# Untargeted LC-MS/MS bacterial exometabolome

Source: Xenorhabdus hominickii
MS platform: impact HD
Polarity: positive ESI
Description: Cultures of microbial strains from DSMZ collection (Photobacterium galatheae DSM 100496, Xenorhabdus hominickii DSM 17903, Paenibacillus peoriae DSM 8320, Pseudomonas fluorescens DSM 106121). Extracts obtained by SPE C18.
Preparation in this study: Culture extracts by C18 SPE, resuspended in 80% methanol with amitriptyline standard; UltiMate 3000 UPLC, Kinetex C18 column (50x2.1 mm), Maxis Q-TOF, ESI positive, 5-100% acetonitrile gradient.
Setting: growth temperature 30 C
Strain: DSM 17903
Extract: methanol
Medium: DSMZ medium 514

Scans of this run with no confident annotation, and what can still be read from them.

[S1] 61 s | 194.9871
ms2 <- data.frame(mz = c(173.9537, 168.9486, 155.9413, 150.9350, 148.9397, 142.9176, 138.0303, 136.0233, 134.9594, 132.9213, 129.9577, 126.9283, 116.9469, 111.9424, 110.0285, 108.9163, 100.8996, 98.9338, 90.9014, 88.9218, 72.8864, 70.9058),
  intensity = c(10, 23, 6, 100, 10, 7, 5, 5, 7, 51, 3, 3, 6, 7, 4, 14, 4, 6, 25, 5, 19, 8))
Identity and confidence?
Likely inorganic or metal-containing ion. Estimated probability 0.80.

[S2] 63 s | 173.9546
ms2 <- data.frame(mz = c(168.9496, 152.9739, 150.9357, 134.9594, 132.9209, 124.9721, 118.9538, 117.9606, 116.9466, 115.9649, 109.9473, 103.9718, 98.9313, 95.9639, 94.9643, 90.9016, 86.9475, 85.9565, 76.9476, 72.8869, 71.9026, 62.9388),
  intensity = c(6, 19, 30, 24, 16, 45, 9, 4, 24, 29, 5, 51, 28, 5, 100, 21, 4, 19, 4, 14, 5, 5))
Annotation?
Likely inorganic or metal-containing ion. Estimated probability 0.80.

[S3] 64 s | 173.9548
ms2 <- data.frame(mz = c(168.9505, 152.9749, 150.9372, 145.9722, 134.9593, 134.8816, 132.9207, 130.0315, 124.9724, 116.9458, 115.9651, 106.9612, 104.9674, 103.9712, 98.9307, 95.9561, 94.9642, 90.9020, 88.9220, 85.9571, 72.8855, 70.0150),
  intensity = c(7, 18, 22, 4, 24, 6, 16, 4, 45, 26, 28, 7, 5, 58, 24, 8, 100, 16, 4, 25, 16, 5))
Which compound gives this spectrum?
Likely inorganic or metal-containing ion. Estimated probability 0.80.

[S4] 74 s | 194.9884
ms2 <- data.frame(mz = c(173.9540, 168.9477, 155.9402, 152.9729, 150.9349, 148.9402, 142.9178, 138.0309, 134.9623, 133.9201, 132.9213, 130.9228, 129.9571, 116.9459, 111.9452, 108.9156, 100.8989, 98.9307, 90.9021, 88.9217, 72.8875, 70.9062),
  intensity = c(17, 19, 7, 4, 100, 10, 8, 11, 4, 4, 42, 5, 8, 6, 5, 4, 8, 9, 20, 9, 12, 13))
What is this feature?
Likely inorganic or metal-containing ion. Estimated probability 0.80.

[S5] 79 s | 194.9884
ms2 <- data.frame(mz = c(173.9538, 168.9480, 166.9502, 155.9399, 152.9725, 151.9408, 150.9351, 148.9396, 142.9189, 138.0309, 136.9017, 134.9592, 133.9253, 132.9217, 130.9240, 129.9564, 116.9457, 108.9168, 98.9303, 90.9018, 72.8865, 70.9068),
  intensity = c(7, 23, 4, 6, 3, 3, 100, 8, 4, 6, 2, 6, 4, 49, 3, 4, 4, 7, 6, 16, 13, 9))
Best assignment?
Likely inorganic or metal-containing ion. Estimated probability 0.80.

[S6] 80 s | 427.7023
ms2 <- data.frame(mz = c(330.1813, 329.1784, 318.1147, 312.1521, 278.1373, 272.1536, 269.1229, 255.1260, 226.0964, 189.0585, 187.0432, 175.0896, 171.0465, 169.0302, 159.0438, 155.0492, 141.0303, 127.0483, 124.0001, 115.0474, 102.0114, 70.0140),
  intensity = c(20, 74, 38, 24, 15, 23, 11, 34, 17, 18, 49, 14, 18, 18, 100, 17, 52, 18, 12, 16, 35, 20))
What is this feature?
Unknown.

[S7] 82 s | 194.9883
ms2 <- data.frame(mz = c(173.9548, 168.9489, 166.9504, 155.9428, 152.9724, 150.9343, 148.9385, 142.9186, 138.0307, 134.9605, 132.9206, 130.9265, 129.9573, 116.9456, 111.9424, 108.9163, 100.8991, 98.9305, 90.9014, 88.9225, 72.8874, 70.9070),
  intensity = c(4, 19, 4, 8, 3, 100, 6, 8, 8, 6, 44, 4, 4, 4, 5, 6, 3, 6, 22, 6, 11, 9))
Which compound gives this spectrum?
Likely inorganic or metal-containing ion. Estimated probability 0.80.

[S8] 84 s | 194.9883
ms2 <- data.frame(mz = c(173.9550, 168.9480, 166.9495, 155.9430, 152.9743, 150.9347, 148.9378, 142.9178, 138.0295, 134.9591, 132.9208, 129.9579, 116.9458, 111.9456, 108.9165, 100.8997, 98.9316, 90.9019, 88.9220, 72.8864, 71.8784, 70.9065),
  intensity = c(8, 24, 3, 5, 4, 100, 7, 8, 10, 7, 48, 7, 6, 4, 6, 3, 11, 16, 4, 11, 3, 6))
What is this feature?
Likely inorganic or metal-containing ion. Estimated probability 0.80.

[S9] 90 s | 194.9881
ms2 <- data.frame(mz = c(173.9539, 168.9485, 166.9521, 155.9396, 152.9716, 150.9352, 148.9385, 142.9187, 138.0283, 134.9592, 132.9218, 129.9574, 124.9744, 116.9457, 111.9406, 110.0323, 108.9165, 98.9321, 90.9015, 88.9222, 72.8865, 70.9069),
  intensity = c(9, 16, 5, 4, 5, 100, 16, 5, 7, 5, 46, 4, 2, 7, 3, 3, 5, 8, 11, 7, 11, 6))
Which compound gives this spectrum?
Likely inorganic or metal-containing ion. Estimated probability 0.80.

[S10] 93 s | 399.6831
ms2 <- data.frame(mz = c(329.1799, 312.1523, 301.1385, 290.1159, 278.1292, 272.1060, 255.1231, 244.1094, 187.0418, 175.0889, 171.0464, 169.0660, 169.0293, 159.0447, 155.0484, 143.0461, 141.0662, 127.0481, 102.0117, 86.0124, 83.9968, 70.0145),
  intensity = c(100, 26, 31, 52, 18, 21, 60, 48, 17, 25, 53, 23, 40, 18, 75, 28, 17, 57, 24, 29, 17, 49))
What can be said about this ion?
Not annotated.

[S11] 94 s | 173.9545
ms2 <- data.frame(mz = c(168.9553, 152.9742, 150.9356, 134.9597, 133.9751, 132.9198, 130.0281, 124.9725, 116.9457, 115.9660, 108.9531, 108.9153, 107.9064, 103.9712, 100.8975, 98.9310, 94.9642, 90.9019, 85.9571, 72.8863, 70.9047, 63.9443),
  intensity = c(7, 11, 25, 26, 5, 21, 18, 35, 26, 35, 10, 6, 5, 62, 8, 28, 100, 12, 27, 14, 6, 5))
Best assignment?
Likely inorganic or metal-containing ion. Estimated probability 0.80.

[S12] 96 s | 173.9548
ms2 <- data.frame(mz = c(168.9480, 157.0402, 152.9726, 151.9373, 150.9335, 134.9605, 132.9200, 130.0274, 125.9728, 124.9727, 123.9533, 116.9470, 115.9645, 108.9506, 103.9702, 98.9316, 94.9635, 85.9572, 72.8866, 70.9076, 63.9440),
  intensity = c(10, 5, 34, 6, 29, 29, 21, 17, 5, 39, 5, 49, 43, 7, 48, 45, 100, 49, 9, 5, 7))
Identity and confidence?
Likely inorganic or metal-containing ion. Estimated probability 0.80.

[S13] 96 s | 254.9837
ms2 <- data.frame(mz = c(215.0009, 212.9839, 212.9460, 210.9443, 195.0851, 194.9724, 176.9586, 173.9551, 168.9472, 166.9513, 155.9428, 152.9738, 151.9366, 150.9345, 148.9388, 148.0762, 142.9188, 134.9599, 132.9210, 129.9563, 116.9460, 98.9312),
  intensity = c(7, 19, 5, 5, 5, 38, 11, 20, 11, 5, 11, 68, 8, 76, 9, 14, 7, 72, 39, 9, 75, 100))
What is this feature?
Likely inorganic or metal-containing ion. Estimated probability 0.80.

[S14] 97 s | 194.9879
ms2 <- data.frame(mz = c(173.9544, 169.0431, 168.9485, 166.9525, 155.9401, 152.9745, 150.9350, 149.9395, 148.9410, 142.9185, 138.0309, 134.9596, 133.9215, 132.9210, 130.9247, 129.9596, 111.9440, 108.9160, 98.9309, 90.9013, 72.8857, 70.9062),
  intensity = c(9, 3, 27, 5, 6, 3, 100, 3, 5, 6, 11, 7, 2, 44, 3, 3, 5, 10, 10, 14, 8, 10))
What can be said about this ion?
Likely inorganic or metal-containing ion. Estimated probability 0.80.

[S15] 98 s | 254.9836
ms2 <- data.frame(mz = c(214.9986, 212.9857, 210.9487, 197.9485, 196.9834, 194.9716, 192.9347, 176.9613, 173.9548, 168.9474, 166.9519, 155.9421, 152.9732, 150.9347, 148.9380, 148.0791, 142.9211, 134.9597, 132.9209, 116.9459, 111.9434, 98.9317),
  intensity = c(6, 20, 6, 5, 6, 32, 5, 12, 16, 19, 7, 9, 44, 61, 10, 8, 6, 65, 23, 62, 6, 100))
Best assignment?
Likely inorganic or metal-containing ion. Estimated probability 0.80.

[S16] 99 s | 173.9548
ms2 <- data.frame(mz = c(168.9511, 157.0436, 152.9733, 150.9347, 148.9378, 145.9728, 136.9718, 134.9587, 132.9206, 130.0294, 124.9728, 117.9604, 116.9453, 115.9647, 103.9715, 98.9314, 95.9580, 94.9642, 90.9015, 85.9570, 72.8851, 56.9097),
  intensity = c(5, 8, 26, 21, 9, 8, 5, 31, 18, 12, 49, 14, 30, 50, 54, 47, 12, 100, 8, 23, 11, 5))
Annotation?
Likely inorganic or metal-containing ion. Estimated probability 0.80.

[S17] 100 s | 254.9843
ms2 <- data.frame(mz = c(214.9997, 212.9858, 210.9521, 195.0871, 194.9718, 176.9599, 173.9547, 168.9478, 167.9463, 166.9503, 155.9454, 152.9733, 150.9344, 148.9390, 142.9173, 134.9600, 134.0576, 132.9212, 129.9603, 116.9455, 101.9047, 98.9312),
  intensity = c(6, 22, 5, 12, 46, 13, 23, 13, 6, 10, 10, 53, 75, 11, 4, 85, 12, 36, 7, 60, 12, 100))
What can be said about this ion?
Likely inorganic or metal-containing ion. Estimated probability 0.80.

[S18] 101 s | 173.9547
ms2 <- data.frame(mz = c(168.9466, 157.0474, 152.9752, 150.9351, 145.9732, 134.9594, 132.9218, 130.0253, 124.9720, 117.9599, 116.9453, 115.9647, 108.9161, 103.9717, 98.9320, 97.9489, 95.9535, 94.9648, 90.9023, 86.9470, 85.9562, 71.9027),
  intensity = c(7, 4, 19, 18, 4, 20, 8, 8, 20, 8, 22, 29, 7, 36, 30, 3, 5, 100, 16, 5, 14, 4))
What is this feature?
Likely inorganic or metal-containing ion. Estimated probability 0.80.

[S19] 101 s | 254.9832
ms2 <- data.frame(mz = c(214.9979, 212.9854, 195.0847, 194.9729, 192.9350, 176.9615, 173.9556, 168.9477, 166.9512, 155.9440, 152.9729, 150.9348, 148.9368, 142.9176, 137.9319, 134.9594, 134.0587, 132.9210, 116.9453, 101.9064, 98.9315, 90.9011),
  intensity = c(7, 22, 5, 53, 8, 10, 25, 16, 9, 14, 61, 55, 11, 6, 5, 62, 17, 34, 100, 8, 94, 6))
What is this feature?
Likely inorganic or metal-containing ion. Estimated probability 0.80.

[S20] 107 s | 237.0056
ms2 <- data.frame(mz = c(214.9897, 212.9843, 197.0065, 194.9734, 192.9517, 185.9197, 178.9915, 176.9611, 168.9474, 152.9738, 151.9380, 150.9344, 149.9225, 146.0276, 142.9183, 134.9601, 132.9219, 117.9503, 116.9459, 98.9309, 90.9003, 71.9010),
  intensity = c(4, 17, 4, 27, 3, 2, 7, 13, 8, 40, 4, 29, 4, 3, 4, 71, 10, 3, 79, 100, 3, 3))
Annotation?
Likely inorganic or metal-containing ion. Estimated probability 0.80.

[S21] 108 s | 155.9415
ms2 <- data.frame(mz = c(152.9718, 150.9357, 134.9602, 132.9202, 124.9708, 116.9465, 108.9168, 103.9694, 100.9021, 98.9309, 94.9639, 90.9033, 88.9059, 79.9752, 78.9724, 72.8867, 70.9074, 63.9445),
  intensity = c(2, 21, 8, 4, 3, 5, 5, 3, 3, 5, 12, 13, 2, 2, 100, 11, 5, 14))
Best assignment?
Likely inorganic or metal-containing ion. Estimated probability 0.80.

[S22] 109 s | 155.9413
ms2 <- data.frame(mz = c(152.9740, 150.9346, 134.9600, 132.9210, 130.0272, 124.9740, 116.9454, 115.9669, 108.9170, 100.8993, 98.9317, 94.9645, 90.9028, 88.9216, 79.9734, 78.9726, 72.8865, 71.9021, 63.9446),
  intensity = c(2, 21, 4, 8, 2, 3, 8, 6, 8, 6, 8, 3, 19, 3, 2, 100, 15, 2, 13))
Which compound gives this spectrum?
Likely inorganic or metal-containing ion. Estimated probability 0.80.
